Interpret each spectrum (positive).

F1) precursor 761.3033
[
(477.1862, 3),
(476.1703, 9),
(475.1698, 37) "C23H27N2O9+",
(301.1437, 2),
(300.1418, 21),
(299.1384, 100) "C17H19N2O3+"
]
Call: Tentative composition C39H45N4O12+. Confidence 0.69. RT 342 s.
Structure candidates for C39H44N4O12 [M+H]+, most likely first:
- Bilirubin glucuronide, C=CC1=C(C)C(=Cc2[nH]c(Cc3[nH]c(C=C4NC(=O)C(C)=C4C=C)c(C)c3CCC(=O)O)c(CCC(=O)OC3OC(C(=O)O)C(O)C(O)C3O)c2C)NC1=O: 0.30
- mono(glucosyluronic acid)bilirubin, C=CC1=C(C)C(=Cc2[nH]c(Cc3[nH]c(C=C4NC(=O)C(C)=C4C=C)c(C)c3CCC(=O)OC3OC(C(=O)O)C(O)C(O)C3O)c(CCC(=O)O)c2C)NC1=O: 0.12
- C=CC1=C(C)C(=Cc2[nH]c(Cc3[nH]c(C=C4NC(=O)C(C)=C4C=C)c(C)c3CCC(=O)O)c(CCC(=O)OC3C(O)OC(C(=O)O)C(O)C3O)c2C)NC1=O: 0.08
- none of these: 0.50

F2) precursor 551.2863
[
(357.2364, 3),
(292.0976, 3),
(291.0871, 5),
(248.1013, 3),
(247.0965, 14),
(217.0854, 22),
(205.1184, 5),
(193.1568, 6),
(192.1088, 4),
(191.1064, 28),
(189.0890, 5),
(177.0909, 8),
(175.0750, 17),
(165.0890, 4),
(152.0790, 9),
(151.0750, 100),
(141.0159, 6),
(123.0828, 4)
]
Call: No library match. Ranked ion formulas (unconfirmed): C33H40N2NaO4+, score 0.42. RT 345 s.

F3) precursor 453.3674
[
(293.1771, 9),
(283.1956, 6),
(227.2167, 11),
(210.1856, 100) "C13H24NO+",
(209.1973, 8),
(201.1216, 7),
(189.1688, 6),
(186.0783, 7),
(175.1485, 13) "C13H19+",
(161.1381, 13),
(141.0600, 7),
(125.0896, 8),
(123.1191, 7),
(122.1054, 6),
(119.0820, 7) "C4H11N2O2+",
(110.0737, 7),
(95.0885, 7),
(84.0798, 7) "C5H10N+"
]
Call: Tentative composition C26H49N2O4+. Confidence 0.53. RT 353 s.

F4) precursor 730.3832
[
(555.3524, 18),
(554.3530, 40),
(536.3412, 16),
(430.3430, 14) "C28H46O3+•",
(429.3329, 43) "C28H45O3+",
(417.2870, 20) "C25H39NO4+•",
(416.2806, 45),
(404.2893, 21) "C25H40O4+•",
(291.2664, 18) "C20H35O+",
(291.0832, 36) "C19H15OS+",
(217.0862, 36) "C13H13O3+",
(191.1057, 40) "C12H15O2+",
(189.1250, 37),
(175.1127, 16),
(175.0759, 29) "C11H11O2+",
(152.0809, 19),
(151.0748, 100) "C9H11O2+",
(126.0221, 83) "C2H8NO3S+"
]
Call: Tentative composition C36H60NO12S+. Confidence 0.72. RT 354 s.
Structure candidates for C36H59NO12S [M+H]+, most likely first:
- Cc1c(OC2OC(C(=O)O)C(O)C(O)C2O)cc2c(c1C)OC(C)(CCCC(C)CCCC(C)CCCC(C)C(=O)NCCS(=O)(=O)O)CC2 (in silico): 0.17
- none of these: 0.83

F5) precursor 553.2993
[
(247.0939, 6),
(222.0651, 6),
(218.0902, 8),
(217.0875, 17),
(205.1262, 14),
(191.1036, 21),
(188.0850, 7),
(181.1568, 8),
(175.0714, 28),
(166.0847, 7),
(151.0746, 100) "C9H11O2+",
(140.0688, 10),
(135.1148, 7),
(123.1173, 8) "C9H15+",
(119.0857, 6) "C9H11+",
(115.0874, 6),
(107.0874, 7),
(104.1059, 6)
]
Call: Tentative composition C29H45O10+. This ion alone may not settle the call. Confidence 0.74. RT 359 s.

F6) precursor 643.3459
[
(643.3474, 13) "precursor",
(469.3318, 5) "C30H45O4+",
(468.3185, 35),
(467.3125, 100) "C28H44NaO4+",
(467.2422, 3),
(466.3164, 2),
(199.0202, 5) "C6H8NaO6+",
(191.1068, 3),
(181.0149, 3),
(175.0784, 5),
(152.0805, 3),
(151.0756, 25) "C9H11O2+",
(120.0789, 3),
(109.0997, 2),
(95.0830, 2)
]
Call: Likely formula C34H52O10 ([M+Na]+, ion C34H52NaO10+). Confidence 0.83. RT 361 s.

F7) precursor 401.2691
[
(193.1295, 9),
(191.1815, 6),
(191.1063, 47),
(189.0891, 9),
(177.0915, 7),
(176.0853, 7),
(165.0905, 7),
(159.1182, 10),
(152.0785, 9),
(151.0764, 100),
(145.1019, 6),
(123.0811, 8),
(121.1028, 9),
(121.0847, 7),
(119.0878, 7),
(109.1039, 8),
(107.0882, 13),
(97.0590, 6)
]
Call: Likely formula C25H36O4 ([M+H]+, ion C25H37O4+). RT 362 s.

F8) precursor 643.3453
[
(643.3416, 10) "precursor",
(468.3152, 24),
(467.3132, 100) "C28H44NaO4+",
(378.2311, 3),
(317.2479, 4),
(293.2143, 3),
(279.2332, 3),
(255.2189, 3),
(247.0615, 3),
(215.1804, 4),
(211.1456, 2),
(205.1210, 3),
(199.0190, 3),
(166.0928, 4),
(165.0895, 8),
(152.0806, 4),
(151.0744, 18) "C9H11O2+",
(135.1176, 4)
]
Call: Likely formula C34H52O10 ([M+Na]+, ion C34H52NaO10+). Confidence 0.80. RT 363 s.

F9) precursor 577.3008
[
(401.2693, 11) "C25H37O4+",
(383.2629, 10),
(291.0869, 24) "C15H15O6+",
(273.0688, 6),
(248.1029, 7),
(247.0972, 29) "C14H15O4+",
(218.0885, 9),
(217.0853, 45) "C13H13O3+",
(206.1254, 11),
(205.1221, 31) "C13H17O2+",
(203.1096, 9),
(191.1065, 90) "C12H15O2+",
(177.0858, 7),
(175.0756, 40) "C11H11O2+",
(151.0760, 100) "C9H11O2+",
(149.1282, 9),
(135.1148, 13),
(123.1195, 9)
]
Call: Tentative composition C31H45O10+. Confidence 0.63. RT 363 s.

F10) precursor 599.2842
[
(597.2592, 11),
(424.2531, 17),
(423.2525, 100),
(339.2665, 8),
(338.2761, 17),
(337.2737, 47) "C21H37O3+",
(335.0738, 9),
(327.1044, 10) "C13H20NaO8+",
(310.2772, 11),
(299.1357, 8),
(298.1255, 11),
(189.1614, 9),
(184.0712, 10),
(167.1444, 8),
(163.0683, 9),
(155.0104, 22),
(135.1221, 9),
(95.0870, 17)
]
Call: Tentative composition C31H44NaO10+. This scan alone may not settle the call. Confidence 0.84. RT 364 s.

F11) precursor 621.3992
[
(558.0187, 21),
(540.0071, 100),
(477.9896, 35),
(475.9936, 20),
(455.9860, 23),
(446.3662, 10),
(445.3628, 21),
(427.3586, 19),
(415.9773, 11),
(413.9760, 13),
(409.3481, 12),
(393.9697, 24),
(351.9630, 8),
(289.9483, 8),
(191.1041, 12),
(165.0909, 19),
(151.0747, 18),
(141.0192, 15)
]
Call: Tentative composition C35H57O9+. Much of the strong signal is not assigned to this ion. RT 365 s.

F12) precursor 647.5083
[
(335.2238, 2),
(298.2448, 6),
(297.2453, 24),
(280.2359, 16),
(279.2314, 100) "C18H31O2+",
(262.2233, 3),
(261.2192, 27),
(243.2093, 3),
(199.0201, 5),
(175.1473, 2),
(165.1260, 3),
(161.1334, 3),
(160.1196, 2),
(137.1325, 3),
(135.1182, 3),
(123.1153, 3),
(109.1026, 4),
(95.0848, 7) "C7H11+"
]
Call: Tentative composition C36H71O9+. Confidence 0.57. RT 369 s.

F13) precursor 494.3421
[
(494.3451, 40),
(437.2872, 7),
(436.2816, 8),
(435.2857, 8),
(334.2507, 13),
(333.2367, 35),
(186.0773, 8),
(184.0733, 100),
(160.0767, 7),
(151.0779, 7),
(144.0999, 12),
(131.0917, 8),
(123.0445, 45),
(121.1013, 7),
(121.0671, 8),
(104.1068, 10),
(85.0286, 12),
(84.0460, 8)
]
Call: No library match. No confident formula. By mass alone: 123.0445 C7H7O2+, 121.1013 C9H13+, 104.1068 C5H14NO+, 85.0286 C4H5O2+. RT 370 s.

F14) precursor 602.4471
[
(602.4447, 11) "precursor",
(283.2325, 9),
(259.2247, 16) "C15H31O3+",
(221.1391, 12) "C10H21O5+",
(215.2006, 44) "C13H27O2+",
(179.1106, 13),
(177.1603, 9),
(177.1131, 66),
(177.0882, 9),
(175.1150, 10),
(171.1735, 40) "C11H23O+",
(165.0906, 67) "C10H13O2+",
(151.0774, 13),
(141.0206, 14),
(133.0856, 100) "C6H13O3+",
(117.0901, 22) "C6H13O2+",
(89.0568, 37),
(87.0378, 13)
]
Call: Likely formula C29H60O11 ([M+NH4]+, ion C29H64NO11+). Class: Organooxygen compounds. Confidence 0.82. RT 373 s.
Structure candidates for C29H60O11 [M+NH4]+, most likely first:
- CCCCCCCCCOCCOCCOCCOCCOCCOCCOCCOCCOCCOCCO: 0.43
- CCCCCCCCCCCCC(OO)OCCOCCOCCOCCOCCOCCOCCOCCO: 0.08
- none of these: 0.49

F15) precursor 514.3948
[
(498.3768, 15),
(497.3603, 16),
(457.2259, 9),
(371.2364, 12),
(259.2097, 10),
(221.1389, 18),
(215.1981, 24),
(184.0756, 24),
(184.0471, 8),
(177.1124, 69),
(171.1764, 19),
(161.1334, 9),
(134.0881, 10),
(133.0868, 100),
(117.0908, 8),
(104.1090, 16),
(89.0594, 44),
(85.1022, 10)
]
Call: Likely formula C25H52O9 ([M+NH4]+, ion C25H56NO9+). RT 374 s.

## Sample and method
Sample origin: Mus musculus
Acquired on: maXis
Preparation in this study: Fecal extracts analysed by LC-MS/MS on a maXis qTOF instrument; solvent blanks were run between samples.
Treatment: antibiotics (ampicillin, vancomycin, neomycin, metronidazole) and bile acid gavage
Time: 24 hours
Material: feces
Method: maXis qTOF, LC-MS/MS
Title: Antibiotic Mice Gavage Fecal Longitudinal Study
